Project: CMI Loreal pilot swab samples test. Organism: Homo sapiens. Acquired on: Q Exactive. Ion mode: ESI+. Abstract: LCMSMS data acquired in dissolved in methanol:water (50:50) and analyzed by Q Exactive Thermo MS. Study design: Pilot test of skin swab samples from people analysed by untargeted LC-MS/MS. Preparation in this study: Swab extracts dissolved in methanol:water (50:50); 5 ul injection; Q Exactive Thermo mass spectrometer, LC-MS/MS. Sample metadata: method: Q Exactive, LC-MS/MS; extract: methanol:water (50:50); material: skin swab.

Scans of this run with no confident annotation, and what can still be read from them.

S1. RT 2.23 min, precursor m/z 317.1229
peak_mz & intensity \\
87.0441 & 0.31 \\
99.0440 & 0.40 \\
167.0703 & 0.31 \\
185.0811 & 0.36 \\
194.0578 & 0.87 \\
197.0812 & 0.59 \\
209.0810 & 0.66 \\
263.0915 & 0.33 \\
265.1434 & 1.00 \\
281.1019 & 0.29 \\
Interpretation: Precursor loses 2 H2O to 281.1019, 3 H2O to 263.0915, C5H8O4 to 185.0811. Peaks explained: 209.0810 C11H13O4+, 197.0812 C10H13O4+, 99.0440 C5H7O2+. C14H21O8+; most likely C14H20O8 as [M+H]+. No structure assigned. (p = 0.98)

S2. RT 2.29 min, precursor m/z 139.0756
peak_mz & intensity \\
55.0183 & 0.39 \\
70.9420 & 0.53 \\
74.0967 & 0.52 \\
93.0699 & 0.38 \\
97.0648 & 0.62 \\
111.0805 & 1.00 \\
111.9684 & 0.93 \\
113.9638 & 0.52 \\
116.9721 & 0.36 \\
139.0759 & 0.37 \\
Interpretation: Precursor loses CO to 111.0805, C2H2O to 97.0648, CH2O2 to 93.0699. Small ions: 111.0805 C7H11O+, 97.0648 C6H9O+, 93.0699 C7H9+, 74.0967 C4H12N+, 55.0183 C3H3O+. No confident formula. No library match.

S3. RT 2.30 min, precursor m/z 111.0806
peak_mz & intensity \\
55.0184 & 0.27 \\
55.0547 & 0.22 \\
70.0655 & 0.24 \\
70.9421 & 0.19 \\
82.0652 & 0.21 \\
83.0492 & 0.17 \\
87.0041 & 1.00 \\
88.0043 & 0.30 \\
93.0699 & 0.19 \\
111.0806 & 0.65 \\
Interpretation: Precursor loses H2O to 93.0699, C2H4 to 83.0492, C4H8 to 55.0184. Small ions: 93.0699 C7H9+, 83.0492 C5H7O+, 82.0652 C5H8N+, 70.0655 C4H8N+, 55.0547 C4H7+, 55.0184 C3H3O+. Possible markers: 70.0655 (proline immonium). No confident formula. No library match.

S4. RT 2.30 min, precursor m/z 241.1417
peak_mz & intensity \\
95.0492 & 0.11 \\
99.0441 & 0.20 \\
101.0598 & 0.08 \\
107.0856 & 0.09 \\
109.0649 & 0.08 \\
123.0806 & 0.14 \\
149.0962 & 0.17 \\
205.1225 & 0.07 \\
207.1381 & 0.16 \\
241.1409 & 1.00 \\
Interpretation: Small ions: 149.0962 C10H13O+, 123.0806 C8H11O+, 109.0649 C7H9O+, 107.0856 C8H11+, 101.0598 C5H9O2+, 99.0441 C5H7O2+, 95.0492 C6H7O+. No confident formula. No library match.

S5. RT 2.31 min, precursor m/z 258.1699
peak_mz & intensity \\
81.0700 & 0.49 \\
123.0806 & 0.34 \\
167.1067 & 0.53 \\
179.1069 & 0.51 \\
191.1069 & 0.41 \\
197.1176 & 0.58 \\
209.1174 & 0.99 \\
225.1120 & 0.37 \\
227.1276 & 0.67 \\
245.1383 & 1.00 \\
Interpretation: Precursor loses CH5N to 227.1276, C3H9NO2 to 167.1067. Tentative composition C13H24NO4+. Another ion of the same compound would help confirm this. (p = 0.53)

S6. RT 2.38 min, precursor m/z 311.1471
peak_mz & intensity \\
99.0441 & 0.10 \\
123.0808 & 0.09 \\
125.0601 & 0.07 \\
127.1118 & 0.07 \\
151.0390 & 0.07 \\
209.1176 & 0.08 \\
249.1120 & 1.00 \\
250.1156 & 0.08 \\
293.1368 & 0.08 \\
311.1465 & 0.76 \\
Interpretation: Small ions: 127.1118 C8H15O+, 125.0601 C7H9O2+, 123.0808 C8H11O+, 99.0441 C5H7O2+. Tentative formulas, best first: C14H24NaO6+ (score 0.20, explains 87%). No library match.

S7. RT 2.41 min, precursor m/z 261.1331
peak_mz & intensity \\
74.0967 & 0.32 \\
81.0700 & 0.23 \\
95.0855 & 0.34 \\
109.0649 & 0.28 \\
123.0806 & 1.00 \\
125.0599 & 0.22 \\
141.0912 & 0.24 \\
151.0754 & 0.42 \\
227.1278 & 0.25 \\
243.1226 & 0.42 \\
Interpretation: Precursor loses H2O to 243.1226, C6H12O6 to 81.0700. Fragment formulas: 243.1226 C12H19O5+, 151.0754 C9H11O2+, 123.0806 C8H11O+. C12H21O6+; most likely C12H20O6 as [M+H]+. No structure assigned. (p = 0.80)

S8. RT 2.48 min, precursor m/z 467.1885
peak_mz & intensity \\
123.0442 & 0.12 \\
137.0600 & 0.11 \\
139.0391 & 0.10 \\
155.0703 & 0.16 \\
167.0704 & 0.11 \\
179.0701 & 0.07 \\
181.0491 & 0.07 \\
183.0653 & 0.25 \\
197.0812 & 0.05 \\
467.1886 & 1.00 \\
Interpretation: Tentative composition C21H32NaO10+. This scan alone may not settle the call. (p = 0.79)

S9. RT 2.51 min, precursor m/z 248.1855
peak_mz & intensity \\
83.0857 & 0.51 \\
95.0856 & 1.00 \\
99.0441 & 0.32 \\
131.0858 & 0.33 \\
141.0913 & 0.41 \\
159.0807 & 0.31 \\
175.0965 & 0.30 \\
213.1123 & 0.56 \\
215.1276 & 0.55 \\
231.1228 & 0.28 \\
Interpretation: Fragments: 95.0856 C7H11+, 83.0857 C6H11+. Tentative composition C12H26NO4+. (p = 0.63)

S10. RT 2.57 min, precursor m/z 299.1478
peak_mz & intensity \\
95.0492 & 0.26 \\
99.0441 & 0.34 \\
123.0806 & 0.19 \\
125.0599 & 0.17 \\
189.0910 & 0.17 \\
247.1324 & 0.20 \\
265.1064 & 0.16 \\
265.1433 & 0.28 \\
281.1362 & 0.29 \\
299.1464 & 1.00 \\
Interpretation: Small ions: 125.0599 C7H9O2+, 123.0806 C8H11O+, 99.0441 C5H7O2+, 95.0492 C6H7O+. No confident formula. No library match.

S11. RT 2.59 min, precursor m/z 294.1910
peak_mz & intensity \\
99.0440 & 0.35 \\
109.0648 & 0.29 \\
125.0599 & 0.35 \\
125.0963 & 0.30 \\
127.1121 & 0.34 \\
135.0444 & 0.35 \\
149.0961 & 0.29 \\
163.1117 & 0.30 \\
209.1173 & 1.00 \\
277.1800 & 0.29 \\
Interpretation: Main product ions: 209.1173 C12H17O3+, 135.0444 C8H7O2+, 99.0440 C5H7O2+. C13H28NO6+; most likely C13H24O6 as [M+NH4]+. No structure assigned. (p = 0.73)

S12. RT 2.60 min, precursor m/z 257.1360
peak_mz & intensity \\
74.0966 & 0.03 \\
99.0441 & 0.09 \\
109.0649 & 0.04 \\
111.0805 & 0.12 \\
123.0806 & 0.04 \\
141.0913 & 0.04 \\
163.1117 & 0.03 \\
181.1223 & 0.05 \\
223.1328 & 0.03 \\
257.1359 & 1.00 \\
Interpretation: C11H22NaO5+; most likely C11H22O5 as [M+Na]+. No structure assigned. Another ion of the same compound would help confirm this. (p = 0.89)

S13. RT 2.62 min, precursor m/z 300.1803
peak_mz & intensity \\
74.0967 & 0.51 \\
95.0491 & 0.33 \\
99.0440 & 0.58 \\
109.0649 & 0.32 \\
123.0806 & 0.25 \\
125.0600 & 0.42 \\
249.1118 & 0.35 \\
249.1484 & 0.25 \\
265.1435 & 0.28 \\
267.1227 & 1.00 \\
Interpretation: Precursor loses H2O + NH3 to 265.1435. Ion formula C15H26NO5+; adduct and structure open. Another ion of the same compound would help confirm this. (p = 0.90)

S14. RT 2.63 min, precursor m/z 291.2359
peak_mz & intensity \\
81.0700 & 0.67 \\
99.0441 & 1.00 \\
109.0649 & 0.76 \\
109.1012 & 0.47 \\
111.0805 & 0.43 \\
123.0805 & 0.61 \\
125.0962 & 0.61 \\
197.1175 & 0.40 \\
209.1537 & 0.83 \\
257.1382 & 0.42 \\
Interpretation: Small ions: 81.0700 C6H9+. No confident formula. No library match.

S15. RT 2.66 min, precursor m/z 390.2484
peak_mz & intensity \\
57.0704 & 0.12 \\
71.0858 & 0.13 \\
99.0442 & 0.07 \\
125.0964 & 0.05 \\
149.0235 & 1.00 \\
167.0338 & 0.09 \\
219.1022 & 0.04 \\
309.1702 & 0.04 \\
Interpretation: Small ions: 99.0442 C5H7O2+, 71.0858 C5H11+, 57.0704 C4H9+. No confident formula. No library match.
